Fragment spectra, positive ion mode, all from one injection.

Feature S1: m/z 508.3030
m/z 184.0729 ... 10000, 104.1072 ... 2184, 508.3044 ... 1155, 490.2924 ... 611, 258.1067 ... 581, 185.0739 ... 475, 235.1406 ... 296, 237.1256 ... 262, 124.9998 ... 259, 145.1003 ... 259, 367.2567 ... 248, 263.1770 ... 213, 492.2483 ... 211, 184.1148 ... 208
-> Likely formula C24H46NO8P ([M+H]+, ion C24H47NO8P+). Class: Glycerophospholipids. (p = 0.80). Retention 4.0 min.
Peak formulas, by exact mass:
508.3044 C24H47NO8P+ (precursor)
490.2924 C24H45NO7P+ (H2O lost)
104.1072 C5H14NO+

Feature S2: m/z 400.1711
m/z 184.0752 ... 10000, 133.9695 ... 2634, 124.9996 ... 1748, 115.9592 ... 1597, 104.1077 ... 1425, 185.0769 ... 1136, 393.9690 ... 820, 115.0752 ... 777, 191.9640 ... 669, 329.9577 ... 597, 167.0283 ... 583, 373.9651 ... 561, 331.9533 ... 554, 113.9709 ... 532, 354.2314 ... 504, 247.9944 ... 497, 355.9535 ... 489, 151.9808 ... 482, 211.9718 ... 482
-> Low-mass fragments fit 115.0752 C6H11O2+, 104.1077 C5H14NO+. Retention 1.0 min.

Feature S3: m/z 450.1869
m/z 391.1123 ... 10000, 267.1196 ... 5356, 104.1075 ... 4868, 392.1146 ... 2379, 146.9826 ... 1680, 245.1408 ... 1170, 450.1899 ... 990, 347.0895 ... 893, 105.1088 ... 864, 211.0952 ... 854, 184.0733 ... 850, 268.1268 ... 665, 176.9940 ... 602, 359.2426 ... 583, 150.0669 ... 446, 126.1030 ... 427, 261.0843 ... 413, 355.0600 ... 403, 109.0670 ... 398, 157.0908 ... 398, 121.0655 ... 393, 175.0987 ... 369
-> Likely the lipid LPC 9:1;O2 (C17H34NO9P, [M+Na]+). (p = 0.87). Retention 3.0 min.
Peak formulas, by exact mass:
450.1899 C17H34NNaO9P+ (precursor)
391.1123 C14H25NaO9P+ (C3H9N lost)
267.1196 C12H20NaO5+ (C5H14NO4P lost)
245.1408 C15H19NO2+•
211.0952 C9H16NaO4+
146.9826 C2H5NaO4P+
104.1075 C5H14NO+

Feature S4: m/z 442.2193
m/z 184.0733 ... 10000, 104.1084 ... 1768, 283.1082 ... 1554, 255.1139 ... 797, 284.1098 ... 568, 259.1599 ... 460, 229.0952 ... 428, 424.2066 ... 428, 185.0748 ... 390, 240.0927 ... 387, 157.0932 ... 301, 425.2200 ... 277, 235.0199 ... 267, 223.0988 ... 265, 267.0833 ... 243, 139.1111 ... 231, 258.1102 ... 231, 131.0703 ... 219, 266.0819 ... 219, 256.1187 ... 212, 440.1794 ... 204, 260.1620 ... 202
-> Tentatively the lipid LPC 10:1;O2 (C18H36NO9P, [M+H]+). Another ion of the same compound would help confirm this. (p = 0.87). Retention 3.2 min.

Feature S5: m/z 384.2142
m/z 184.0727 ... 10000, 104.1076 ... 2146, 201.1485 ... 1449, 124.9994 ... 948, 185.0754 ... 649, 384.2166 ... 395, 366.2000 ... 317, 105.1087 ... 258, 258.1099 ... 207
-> Tentatively the lipid LPC 8:0 (C16H34NO7P, [M+H]+). (p = 0.60). Retention 3.7 min.
Peak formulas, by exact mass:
384.2166 C16H35NO7P+ (precursor)
201.1485 C11H21O3+ (C5H14NO4P lost)
124.9994 C2H6O4P+
104.1076 C5H14NO+

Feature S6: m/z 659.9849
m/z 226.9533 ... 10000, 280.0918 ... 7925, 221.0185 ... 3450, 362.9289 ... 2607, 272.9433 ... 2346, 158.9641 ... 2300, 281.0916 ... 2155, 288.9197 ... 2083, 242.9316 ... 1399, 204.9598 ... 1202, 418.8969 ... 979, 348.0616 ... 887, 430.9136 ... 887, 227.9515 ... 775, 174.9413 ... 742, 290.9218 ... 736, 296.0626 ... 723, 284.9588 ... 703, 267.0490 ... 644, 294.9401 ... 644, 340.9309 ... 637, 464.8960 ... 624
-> Likely inorganic or metal-containing ion. (p = 0.65). Retention 0.2 min.

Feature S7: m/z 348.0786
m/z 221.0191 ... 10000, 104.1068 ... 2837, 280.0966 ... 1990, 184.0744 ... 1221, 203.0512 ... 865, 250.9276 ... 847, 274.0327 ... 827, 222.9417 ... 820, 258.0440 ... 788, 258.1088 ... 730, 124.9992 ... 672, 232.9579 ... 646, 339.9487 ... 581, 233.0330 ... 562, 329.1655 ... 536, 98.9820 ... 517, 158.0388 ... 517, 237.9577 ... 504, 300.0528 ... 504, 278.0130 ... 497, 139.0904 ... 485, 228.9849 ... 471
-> Low-mass fragments fit 104.1068 C5H14NO+. Possible markers: 104.1068 (choline). Retention 0.3 min.

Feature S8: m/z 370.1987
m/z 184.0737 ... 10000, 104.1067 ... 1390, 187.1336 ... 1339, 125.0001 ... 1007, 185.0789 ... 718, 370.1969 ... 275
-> Likely the lipid LPC 7:0 (C15H32NO7P, [M+H]+). (p = 0.80). Retention 3.3 min.
Peak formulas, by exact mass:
370.1969 C15H33NO7P+ (precursor)
187.1336 C10H19O3+ (C5H14NO4P lost)
125.0001 C2H6O4P+
104.1067 C5H14NO+

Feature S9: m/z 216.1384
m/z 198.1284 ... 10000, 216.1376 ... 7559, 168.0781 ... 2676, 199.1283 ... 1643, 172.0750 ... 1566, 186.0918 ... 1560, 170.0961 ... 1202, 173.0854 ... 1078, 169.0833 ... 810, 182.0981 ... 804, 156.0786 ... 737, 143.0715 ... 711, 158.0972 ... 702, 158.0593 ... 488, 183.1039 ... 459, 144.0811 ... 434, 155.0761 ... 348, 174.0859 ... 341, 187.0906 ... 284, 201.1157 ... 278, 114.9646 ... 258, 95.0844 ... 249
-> Likely formula C14H17NO ([M+H]+, ion C14H18NO+). (p = 0.90). Retention 2.7 min.
Peak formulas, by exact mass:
216.1376 C14H18NO+ (precursor)
198.1284 C14H16N+ (H2O lost)
186.0918 C12H12NO+ (C2H6 lost)
172.0750 C11H10NO+ (C3H8 lost)
170.0961 C12H12N+ (C2H6O lost)
158.0972 C11H12N+ (C3H6O lost)
158.0593 C10H8NO+ (C4H10 lost)
144.0811 C10H10N+ (C4H8O lost)

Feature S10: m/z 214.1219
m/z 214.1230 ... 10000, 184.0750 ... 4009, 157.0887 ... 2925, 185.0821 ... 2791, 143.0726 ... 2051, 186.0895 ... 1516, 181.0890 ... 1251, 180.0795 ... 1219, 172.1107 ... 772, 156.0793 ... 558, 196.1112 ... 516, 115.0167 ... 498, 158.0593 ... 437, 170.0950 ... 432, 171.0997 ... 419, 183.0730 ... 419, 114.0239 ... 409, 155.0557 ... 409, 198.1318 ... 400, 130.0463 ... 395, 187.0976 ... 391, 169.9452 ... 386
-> Neutral losses: H2O to 196.1112, C2H2O to 172.1107, C4H8 to 158.0593. Retention 3.6 min.

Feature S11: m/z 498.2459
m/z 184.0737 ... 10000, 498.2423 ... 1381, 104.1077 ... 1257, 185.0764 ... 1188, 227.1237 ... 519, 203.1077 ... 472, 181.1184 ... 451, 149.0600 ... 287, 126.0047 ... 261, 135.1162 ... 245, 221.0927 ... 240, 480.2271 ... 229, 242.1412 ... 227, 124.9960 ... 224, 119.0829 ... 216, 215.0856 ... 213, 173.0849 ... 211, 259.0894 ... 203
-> Tentatively the lipid PC 13:1;O2 (C21H40NO10P, [M+H]+). (p = 0.82). Retention 3.5 min.
Peak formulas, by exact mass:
498.2423 C21H41NO10P+ (precursor)
203.1077 C13H15O2+
104.1077 C5H14NO+

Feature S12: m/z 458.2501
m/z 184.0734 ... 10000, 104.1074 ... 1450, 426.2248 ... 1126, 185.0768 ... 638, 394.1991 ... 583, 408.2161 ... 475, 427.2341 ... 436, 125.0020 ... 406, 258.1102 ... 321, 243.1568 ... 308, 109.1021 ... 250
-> Tentative composition C19H41NO9P+. (p = 0.51). Retention 3.5 min.
Peak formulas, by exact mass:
426.2248 C18H37NO8P+ (CH4O lost)
408.2161 C18H35NO7P+ (CH6O2 lost)
394.1991 C17H33NO7P+ (C2H8O2 lost)
104.1074 C5H14NO+

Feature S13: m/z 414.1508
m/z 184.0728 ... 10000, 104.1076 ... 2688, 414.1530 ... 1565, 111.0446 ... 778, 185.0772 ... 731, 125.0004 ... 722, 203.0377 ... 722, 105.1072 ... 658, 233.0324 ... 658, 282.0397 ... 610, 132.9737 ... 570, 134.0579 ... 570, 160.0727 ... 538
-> Tentative composition C15H29NO10P+. Class: Glycerophospholipids. (p = 0.76). Retention 0.4 min.
Peak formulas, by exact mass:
414.1530 C15H29NO10P+ (precursor)
125.0004 C2H6O4P+
111.0446 C6H7O2+
104.1076 C5H14NO+

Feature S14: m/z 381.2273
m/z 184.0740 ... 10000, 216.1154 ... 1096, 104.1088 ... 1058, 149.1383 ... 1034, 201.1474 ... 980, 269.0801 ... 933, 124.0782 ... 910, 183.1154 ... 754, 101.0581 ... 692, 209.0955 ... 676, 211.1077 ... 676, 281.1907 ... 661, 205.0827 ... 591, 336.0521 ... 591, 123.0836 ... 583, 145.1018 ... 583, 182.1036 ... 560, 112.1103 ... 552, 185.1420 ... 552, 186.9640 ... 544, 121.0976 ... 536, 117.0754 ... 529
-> Low-mass fragments fit 145.1018 C11H13+, 121.0976 C4H13N2O2+. Retention 3.6 min.

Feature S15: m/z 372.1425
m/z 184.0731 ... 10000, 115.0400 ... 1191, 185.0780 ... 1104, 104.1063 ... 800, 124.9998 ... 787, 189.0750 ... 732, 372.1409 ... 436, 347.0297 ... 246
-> Likely formula C13H26NO9P ([M+H]+, ion C13H27NO9P+). Class: Glycerophospholipids. (p = 0.93). Retention 0.4 min.
Peak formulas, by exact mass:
372.1409 C13H27NO9P+ (precursor)
189.0750 C8H13O5+ (C5H14NO4P lost)
124.9998 C2H6O4P+
115.0400 C5H7O3+
104.1063 C5H14NO+

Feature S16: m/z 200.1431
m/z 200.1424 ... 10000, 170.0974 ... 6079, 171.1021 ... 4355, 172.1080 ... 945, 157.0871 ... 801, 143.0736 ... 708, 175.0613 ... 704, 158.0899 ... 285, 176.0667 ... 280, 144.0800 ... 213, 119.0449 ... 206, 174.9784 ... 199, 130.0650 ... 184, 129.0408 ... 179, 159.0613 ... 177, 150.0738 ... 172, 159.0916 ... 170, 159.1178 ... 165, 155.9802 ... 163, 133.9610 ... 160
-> Tentative composition C14H18N+. The call may need more than this one scan. Retention 3.9 min.

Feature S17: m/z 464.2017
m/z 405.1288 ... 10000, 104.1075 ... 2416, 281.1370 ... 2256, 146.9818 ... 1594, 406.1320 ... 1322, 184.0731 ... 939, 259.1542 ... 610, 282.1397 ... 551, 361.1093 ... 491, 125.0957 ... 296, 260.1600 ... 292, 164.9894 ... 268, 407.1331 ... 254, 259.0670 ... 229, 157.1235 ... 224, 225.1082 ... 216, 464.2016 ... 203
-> Tentatively the lipid LPC 10:1;O2 (C18H36NO9P, [M+Na]+). (p = 0.92). Retention 3.4 min.
Peak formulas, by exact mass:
464.2016 C18H36NNaO9P+ (precursor)
405.1288 C15H27NaO9P+ (C3H9N lost)
281.1370 C13H22NaO5+ (C5H14NO4P lost)
259.1542 C13H23O5+
146.9818 C2H5NaO4P+
104.1075 C5H14NO+

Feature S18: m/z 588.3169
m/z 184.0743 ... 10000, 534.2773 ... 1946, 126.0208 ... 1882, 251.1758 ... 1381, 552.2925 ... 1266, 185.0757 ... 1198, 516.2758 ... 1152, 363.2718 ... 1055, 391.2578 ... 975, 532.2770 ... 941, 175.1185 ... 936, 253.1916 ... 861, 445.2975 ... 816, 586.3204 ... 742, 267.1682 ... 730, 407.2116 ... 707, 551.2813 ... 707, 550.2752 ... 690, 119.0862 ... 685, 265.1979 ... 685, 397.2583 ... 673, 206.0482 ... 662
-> Low-mass fragments fit 119.0862 C9H11+. Retention 3.6 min.

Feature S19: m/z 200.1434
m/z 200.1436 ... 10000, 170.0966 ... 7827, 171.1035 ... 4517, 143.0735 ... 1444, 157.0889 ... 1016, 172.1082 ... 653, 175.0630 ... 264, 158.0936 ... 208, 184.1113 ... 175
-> Tentative composition C14H18N+. The call may need more than this one scan. (p = 0.84). Retention 3.4 min.
Peak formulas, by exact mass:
200.1436 C14H18N+ (precursor)
171.1035 C12H13N+•
170.0966 C12H12N+ (C2H6 lost)
157.0889 C11H11N+•
143.0735 C10H9N+•

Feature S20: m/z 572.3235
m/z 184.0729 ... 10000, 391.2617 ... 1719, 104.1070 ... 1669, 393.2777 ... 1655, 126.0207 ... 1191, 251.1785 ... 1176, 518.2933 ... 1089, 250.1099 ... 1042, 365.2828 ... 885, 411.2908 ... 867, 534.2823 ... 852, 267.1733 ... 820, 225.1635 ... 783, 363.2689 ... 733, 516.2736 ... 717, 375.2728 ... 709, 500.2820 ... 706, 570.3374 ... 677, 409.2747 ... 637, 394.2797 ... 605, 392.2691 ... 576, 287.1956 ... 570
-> Neutral losses: 3 H2O to 518.2933. Low-mass fragments fit 104.1070 C5H14NO+. Possible markers: 104.1070 (choline). Retention 3.8 min.

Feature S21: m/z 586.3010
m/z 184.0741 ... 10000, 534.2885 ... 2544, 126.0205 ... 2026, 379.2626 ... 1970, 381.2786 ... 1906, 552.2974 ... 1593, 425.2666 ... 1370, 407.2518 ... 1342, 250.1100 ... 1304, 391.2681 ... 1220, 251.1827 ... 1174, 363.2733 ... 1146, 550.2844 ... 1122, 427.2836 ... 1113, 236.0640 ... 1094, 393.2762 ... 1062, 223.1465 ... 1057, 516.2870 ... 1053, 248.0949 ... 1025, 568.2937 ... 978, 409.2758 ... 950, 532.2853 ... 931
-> Unknown. Retention 3.9 min.

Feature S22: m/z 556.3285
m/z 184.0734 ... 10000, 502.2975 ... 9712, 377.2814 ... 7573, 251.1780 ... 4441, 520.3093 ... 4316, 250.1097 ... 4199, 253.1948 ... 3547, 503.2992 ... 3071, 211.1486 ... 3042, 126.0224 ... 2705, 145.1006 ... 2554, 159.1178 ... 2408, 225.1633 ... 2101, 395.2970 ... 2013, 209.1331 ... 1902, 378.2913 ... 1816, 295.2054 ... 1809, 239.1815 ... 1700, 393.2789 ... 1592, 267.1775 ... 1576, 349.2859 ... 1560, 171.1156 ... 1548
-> Neutral losses: 2 H2O to 520.3093, 3 H2O to 502.2975. Retention 4.0 min.

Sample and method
Organism listed for the study: Chordata
MS platform: maXis
Health: no disease reported
Material: feces (bile acid extract)
Extract: methanol (100%)
Animal group: reptile
Method: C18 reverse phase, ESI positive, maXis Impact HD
Data set: TEST Bile Acids
